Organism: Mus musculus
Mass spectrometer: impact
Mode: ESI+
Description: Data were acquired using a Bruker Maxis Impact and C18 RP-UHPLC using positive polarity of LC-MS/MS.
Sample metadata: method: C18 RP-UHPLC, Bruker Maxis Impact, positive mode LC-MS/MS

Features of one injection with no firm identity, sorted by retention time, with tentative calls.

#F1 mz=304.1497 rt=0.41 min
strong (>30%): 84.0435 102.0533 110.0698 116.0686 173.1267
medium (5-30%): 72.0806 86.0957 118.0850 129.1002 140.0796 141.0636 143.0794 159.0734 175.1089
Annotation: C12H22N3O6+; most likely C12H21N3O6 as [M+H]+. No structure assigned. (p = 0.84).
Candidates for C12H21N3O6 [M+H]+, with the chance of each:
- Gly-Glu-Val, CC(C)C(NC(=O)C(CCC(=O)O)NC(=O)CN)C(=O)O: 23%
- none of these: 77%
Peak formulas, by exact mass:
- 173.1267 C8H17N2O2+ (loss of C4H5NO4)
- 159.0734 C6H11N2O3+ (loss of C6H11NO3)
- 143.0794 C6H11N2O2+ (loss of C6H11NO4)
- 141.0636 C6H9N2O2+ (loss of C6H13NO4)
- 140.0796 C6H10N3O+ (loss of C6H12O5)
- 129.1002 C6H13N2O+ (loss of C6H9NO5)
- 118.0850 C5H12NO2+ (loss of C7H10N2O4)
- 116.0686 C5H10NO2+ (loss of C7H12N2O4)
- 110.0698 C5H8N3+ (loss of C7H14O6)
- 102.0533 C4H8NO2+
- 86.0957 C5H12N+
- 84.0435 C4H6NO+
- 72.0806 C4H10N+

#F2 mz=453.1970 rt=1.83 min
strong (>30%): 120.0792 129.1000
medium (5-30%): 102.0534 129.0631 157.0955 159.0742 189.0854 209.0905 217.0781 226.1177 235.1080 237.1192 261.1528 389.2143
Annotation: Low-mass fragments fit 102.0534 C4H8NO2+.

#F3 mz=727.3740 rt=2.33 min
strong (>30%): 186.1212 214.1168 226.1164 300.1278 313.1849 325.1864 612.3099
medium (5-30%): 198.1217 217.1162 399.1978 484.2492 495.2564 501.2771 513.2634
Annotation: Unknown.

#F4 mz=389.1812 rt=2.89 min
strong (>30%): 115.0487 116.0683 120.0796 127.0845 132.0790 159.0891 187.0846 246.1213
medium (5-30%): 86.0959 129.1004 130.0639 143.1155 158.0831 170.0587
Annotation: Likely NC(CO)C(=O)NC(Cc1c[nH]c2ccccc12)C(=O)N1CCCC1C(=O)O or a close isomer (C19H24N4O5, [M+H]+). Likely class: Carboxylic acids and derivatives. (p = 0.72).
Candidates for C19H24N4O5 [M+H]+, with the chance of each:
- NC(CO)C(=O)NC(Cc1c[nH]c2ccccc12)C(=O)N1CCCC1C(=O)O: 72%
- none of these: 28%
Peak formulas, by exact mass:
- 246.1213 C13H16N3O2+ (loss of C6H9NO3)
- 187.0846 C11H11N2O+
- 170.0587 C11H8NO+
- 159.0891 C10H11N2+
- 143.1155 C7H15N2O+
- 132.0790 C9H10N+
- 130.0639 C9H8N+
- 129.1004 C6H13N2O+
- 127.0845 C6H11N2O+
- 115.0487 C4H7N2O2+
- 86.0959 C5H12N+
